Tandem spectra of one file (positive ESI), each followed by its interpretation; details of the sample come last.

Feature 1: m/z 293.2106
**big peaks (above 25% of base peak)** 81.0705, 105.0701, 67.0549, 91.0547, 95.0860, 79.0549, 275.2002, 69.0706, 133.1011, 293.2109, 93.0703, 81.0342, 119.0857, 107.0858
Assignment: Ion C18H29O3+, likely [M+H]+ of C18H28O3; structure open. Estimated probability 0.84. CE 27.5.
Assigned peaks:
293.2109 = C18H29O3+ precursor
275.2002 = C18H27O2+ (loss of H2O)
133.1011 = C10H13+
119.0857 = C9H11+
107.0858 = C8H11+
105.0701 = C8H9+
95.0860 = C7H11+
93.0703 = C7H9+
91.0547 = C7H7+
81.0705 = C6H9+
81.0342 = C5H5O+
79.0549 = C6H7+
69.0706 = C5H9+
67.0549 = C5H7+

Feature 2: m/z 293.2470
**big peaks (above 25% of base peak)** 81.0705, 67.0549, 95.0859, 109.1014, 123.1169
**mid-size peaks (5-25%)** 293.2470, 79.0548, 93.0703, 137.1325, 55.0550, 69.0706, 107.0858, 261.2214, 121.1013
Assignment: A weak lead: FA 18:3 methyl ester, C19H32O2, [M+H]+. Estimated probability 0.59. CE 27.5.
Assigned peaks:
293.2470 = C19H33O2+ precursor
261.2214 = C18H29O+ (loss of CH4O)
137.1325 = C10H17+
123.1169 = C9H15+
121.1013 = C9H13+
109.1014 = C8H13+
107.0858 = C8H11+
95.0859 = C7H11+
93.0703 = C7H9+
81.0705 = C6H9+
79.0548 = C6H7+
69.0706 = C5H9+
67.0549 = C5H7+
55.0550 = C4H7+

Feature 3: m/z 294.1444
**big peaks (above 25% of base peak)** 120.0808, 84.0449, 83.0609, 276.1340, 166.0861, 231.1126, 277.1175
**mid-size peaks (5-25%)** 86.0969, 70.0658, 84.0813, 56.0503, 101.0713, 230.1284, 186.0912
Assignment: Tentatively Gln-Phe, NC(=O)CCC(N)C(=O)NC(Cc1ccccc1)C(=O)O or a related isomer (C14H19N3O4, [M+H]+). Likely class: Carboxylic acids and derivatives. Estimated probability 0.69. CE 27.5.
Structure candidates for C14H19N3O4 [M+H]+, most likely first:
0.69 Gln-Phe, NC(=O)CCC(N)C(=O)NC(Cc1ccccc1)C(=O)O
0.31 none of these
Assigned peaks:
276.1340 = C14H18N3O3+ (loss of H2O)
231.1126 = C13H15N2O2+ (loss of CH5NO2)
230.1284 = C13H16N3O+ (loss of CH2O2 + H2O)
186.0912 = C12H12NO+
166.0861 = C9H12NO2+
120.0808 = C8H10N+
101.0713 = C4H9N2O+
86.0969 = C5H12N+
84.0813 = C5H10N+
84.0449 = C4H6NO+
83.0609 = C4H7N2+
70.0658 = C4H8N+
56.0503 = C3H6N+

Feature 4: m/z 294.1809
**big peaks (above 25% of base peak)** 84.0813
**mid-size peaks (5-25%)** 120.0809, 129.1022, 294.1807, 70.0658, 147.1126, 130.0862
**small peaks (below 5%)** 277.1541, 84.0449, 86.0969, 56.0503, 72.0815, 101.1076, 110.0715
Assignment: Tentatively Lysylphenylalanine, NCCCCC(N)C(=O)NC(Cc1ccccc1)C(=O)O or a related isomer (C15H23N3O3, [M+H]+). Likely class: Carboxylic acids and derivatives. Estimated probability 0.57. CE 27.5.
Structure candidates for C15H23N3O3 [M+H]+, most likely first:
0.57 Lysylphenylalanine, NCCCCC(N)C(=O)NC(Cc1ccccc1)C(=O)O
0.06 phenylalanyllysine, NCCCCC(NC(=O)C(N)Cc1ccccc1)C(=O)O
0.37 none of these
Assigned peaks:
294.1807 = C15H24N3O3+ precursor
147.1126 = C6H15N2O2+
130.0862 = C6H12NO2+
129.1022 = C6H13N2O+
120.0809 = C8H10N+
84.0813 = C5H10N+
70.0658 = C4H8N+

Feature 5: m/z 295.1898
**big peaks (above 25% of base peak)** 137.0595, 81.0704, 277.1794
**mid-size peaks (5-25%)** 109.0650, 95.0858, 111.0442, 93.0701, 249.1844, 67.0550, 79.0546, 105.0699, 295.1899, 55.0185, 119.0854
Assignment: Best ion formula, uncertain: C17H27O4+. This spectrum alone may not be enough to confirm it. Estimated probability 0.59. CE 27.5.
Assigned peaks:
295.1899 = C17H27O4+ precursor
277.1794 = C17H25O3+ (loss of H2O)
249.1844 = C16H25O2+ (loss of CH2O2)
137.0595 = C8H9O2+
119.0854 = C9H11+
111.0442 = C6H7O2+
109.0650 = C7H9O+
105.0699 = C8H9+
95.0858 = C7H11+
93.0701 = C7H9+
81.0704 = C6H9+
79.0546 = C6H7+
67.0550 = C5H7+
55.0185 = C3H3O+

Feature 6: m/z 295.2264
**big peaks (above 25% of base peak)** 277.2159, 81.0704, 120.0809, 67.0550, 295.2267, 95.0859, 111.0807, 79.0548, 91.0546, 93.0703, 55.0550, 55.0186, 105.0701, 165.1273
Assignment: Precursor loses H2O to 277.2159. By mass alone: 165.1273 C11H17O+, 111.0807 C7H11O+, 105.0701 C8H9+, 95.0859 C7H11+, 93.0703 C7H9+, 91.0546 C7H7+, 81.0704 C6H9+, 79.0548 C6H7+. Often a marker: 91.0546 (benzyl or tropylium); isomers are possible. CE 27.5.

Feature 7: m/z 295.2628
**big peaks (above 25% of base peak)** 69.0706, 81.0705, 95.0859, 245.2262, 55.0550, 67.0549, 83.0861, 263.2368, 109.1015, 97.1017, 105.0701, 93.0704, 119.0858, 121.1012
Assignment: A weak lead: FA 18:1;O methyl ester, C19H36O3, [M+H-H2O]+. Estimated probability 0.66. CE 27.5.
Assigned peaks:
263.2368 = C18H31O+ (loss of CH4O)
245.2262 = C18H29+ (loss of CH6O2)
121.1012 = C9H13+
119.0858 = C9H11+
109.1015 = C8H13+
105.0701 = C8H9+
97.1017 = C7H13+
95.0859 = C7H11+
93.0704 = C7H9+
83.0861 = C6H11+
81.0705 = C6H9+
69.0706 = C5H9+
67.0549 = C5H7+
55.0550 = C4H7+

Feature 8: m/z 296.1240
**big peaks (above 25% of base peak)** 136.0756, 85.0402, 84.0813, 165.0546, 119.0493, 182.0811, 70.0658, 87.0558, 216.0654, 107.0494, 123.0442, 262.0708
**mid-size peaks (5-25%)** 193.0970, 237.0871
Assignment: Likely Asparaginyl-Tyrosine, NC(=O)CC(N)C(=O)NC(Cc1ccc(O)cc1)C(=O)O or a close isomer (C13H17N3O5, [M+H]+). Likely class: Carboxylic acids and derivatives. Estimated probability 0.71. CE 27.5.
Structure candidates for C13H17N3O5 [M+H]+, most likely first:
0.71 Asparaginyl-Tyrosine, NC(=O)CC(N)C(=O)NC(Cc1ccc(O)cc1)C(=O)O
0.29 none of these
Assigned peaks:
237.0871 = C11H13N2O4+ (loss of C2H5NO)
216.0654 = C12H10NO3+ (loss of CH8N2O2)
193.0970 = C10H13N2O2+
182.0811 = C9H12NO3+
165.0546 = C9H9O3+
136.0756 = C8H10NO+
123.0442 = C7H7O2+
119.0493 = C8H7O+
107.0494 = C7H7O+
87.0558 = C3H7N2O+
85.0402 = C3H5N2O+
84.0813 = C5H10N+
70.0658 = C4H8N+

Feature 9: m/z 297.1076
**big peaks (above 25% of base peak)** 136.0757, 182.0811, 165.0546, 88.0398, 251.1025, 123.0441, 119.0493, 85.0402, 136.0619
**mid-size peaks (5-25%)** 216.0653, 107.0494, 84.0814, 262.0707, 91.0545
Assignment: Likely Aspartyltyrosine, NC(CC(=O)O)C(=O)NC(Cc1ccc(O)cc1)C(=O)O or a close isomer (C13H16N2O6, [M+H]+). Likely class: Carboxylic acids and derivatives. Estimated probability 0.72. CE 27.5.
Structure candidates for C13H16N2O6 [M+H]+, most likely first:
0.72 Aspartyltyrosine, NC(CC(=O)O)C(=O)NC(Cc1ccc(O)cc1)C(=O)O
0.04 NC(CC(=O)NC(Cc1ccc(O)cc1)C(=O)O)C(=O)O
0.24 none of these
Assigned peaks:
262.0707 = C13H12NO5+ (loss of H2O + NH3)
251.1025 = C12H15N2O4+ (loss of CH2O2)
216.0653 = C12H10NO3+ (loss of CH7NO3)
182.0811 = C9H12NO3+
165.0546 = C9H9O3+
136.0757 = C8H10NO+
123.0441 = C7H7O2+
119.0493 = C8H7O+
107.0494 = C7H7O+
91.0545 = C7H7+
88.0398 = C3H6NO2+
85.0402 = C3H5N2O+
84.0814 = C5H10N+

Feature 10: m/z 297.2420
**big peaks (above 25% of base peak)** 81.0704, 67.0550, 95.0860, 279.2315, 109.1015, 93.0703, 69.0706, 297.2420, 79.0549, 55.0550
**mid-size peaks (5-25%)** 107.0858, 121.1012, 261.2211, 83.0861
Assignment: A weak lead: FA 18:1;O2, C18H34O4, [M+H-H2O]+. Estimated probability 0.55. CE 27.5.
Assigned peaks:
297.2420 = C18H33O3+ precursor
279.2315 = C18H31O2+ (loss of H2O)
261.2211 = C18H29O+ (loss of 2 H2O)
121.1012 = C9H13+
109.1015 = C8H13+
107.0858 = C8H11+
95.0860 = C7H11+
93.0703 = C7H9+
83.0861 = C6H11+
81.0704 = C6H9+
79.0549 = C6H7+
69.0706 = C5H9+
67.0550 = C5H7+
55.0550 = C4H7+

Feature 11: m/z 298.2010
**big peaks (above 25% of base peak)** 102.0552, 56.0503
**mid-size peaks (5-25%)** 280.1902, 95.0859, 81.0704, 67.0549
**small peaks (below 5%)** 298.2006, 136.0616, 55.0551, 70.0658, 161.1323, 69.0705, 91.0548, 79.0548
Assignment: A weak lead: FA 12:1;O amide of homoserine lactone, C16H27NO4, [M+H]+. Estimated probability 0.59. CE 27.5.
Assigned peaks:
298.2006 = C16H28NO4+ precursor
280.1902 = C16H26NO3+ (loss of H2O)
102.0552 = C4H8NO2+
95.0859 = C7H11+
81.0704 = C6H9+
67.0549 = C5H7+
56.0503 = C3H6N+

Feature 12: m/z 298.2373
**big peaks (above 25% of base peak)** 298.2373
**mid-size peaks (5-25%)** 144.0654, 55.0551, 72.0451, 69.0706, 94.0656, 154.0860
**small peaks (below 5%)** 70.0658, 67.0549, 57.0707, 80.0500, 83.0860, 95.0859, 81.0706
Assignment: Ion C17H32NO3+, likely [M+H]+ of C17H31NO3; structure open. Estimated probability 0.82. CE 27.5.
Assigned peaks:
298.2373 = C17H32NO3+ precursor
154.0860 = C8H12NO2+
144.0654 = C6H10NO3+
95.0859 = C7H11+
94.0656 = C6H8N+
83.0860 = C6H11+
81.0706 = C6H9+
80.0500 = C5H6N+
72.0451 = C3H6NO+
70.0658 = C4H8N+
69.0706 = C5H9+
67.0549 = C5H7+
57.0707 = C4H9+
55.0551 = C4H7+

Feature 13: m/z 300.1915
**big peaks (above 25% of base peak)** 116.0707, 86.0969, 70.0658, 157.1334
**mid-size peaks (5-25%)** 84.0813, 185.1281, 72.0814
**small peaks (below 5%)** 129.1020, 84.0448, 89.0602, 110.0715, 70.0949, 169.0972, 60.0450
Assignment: Tentatively Ala-Ile-Pro, CCC(C)C(NC(=O)C(C)N)C(=O)N1CCCC1C(=O)O or a related isomer (C14H25N3O4, [M+H]+). Likely class: Carboxylic acids and derivatives. Estimated probability 0.50. CE 27.5.
Structure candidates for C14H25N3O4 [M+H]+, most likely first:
0.50 Ala-Ile-Pro, CCC(C)C(NC(=O)C(C)N)C(=O)N1CCCC1C(=O)O
0.04 Ala-Leu-Pro, CC(C)CC(NC(=O)C(C)N)C(=O)N1CCCC1C(=O)O
0.03 Leu-Ala-Pro, CC(C)CC(N)C(=O)NC(C)C(=O)N1CCCC1C(=O)O
0.43 none of these
Assigned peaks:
185.1281 = C9H17N2O2+
157.1334 = C8H17N2O+
129.1020 = C6H13N2O+
116.0707 = C5H10NO2+
86.0969 = C5H12N+
84.0813 = C5H10N+
72.0814 = C4H10N+
70.0658 = C4H8N+

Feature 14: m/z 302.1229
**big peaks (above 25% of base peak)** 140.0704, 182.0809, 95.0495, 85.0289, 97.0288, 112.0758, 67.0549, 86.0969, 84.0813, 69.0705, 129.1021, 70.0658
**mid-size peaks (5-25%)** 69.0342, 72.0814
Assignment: Ion C13H20NO7+, likely [M+H]+ of C13H19NO7; structure open. Estimated probability 0.83. CE 27.5.
Structure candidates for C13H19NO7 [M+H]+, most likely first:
0.39 CCC1=C(C)C(=O)N(C2OC(CO)C(O)C(O)C2O)C1=O
0.61 none of these
Assigned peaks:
182.0809 = C9H12NO3+
140.0704 = C7H10NO2+
112.0758 = C6H10NO+
97.0288 = C5H5O2+
95.0495 = C6H7O+
86.0969 = C5H12N+
85.0289 = C4H5O2+
84.0813 = C5H10N+
72.0814 = C4H10N+
70.0658 = C4H8N+
69.0705 = C5H9+
69.0342 = C4H5O+
67.0549 = C5H7+

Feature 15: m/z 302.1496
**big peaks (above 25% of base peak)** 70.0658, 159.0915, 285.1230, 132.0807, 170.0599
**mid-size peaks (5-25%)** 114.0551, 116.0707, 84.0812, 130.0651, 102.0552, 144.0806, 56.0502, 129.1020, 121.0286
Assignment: Likely trp-pro, NC(Cc1c[nH]c2ccccc12)C(=O)N1CCCC1C(=O)O or a close isomer (C16H19N3O3, [M+H]+). Likely class: Carboxylic acids and derivatives. Estimated probability 0.79. CE 27.5.
Structure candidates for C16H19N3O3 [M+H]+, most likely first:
0.79 trp-pro, NC(Cc1c[nH]c2ccccc12)C(=O)N1CCCC1C(=O)O
0.21 none of these
Assigned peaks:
285.1230 = C16H17N2O3+ (loss of NH3)
170.0599 = C11H8NO+
159.0915 = C10H11N2+
144.0806 = C10H10N+
132.0807 = C9H10N+
130.0651 = C9H8N+
129.1020 = C6H13N2O+
121.0286 = C7H5O2+
116.0707 = C5H10NO2+
114.0551 = C5H8NO2+
102.0552 = C4H8NO2+
84.0812 = C5H10N+
70.0658 = C4H8N+
56.0502 = C3H6N+

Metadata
Species named by the depositors: Polygonatum cyrtonema
Mass spectrometer: Q Exactive
Title: Reference metabolome of Polygonatum cyrtonema, several tissues, redundant spectra removed
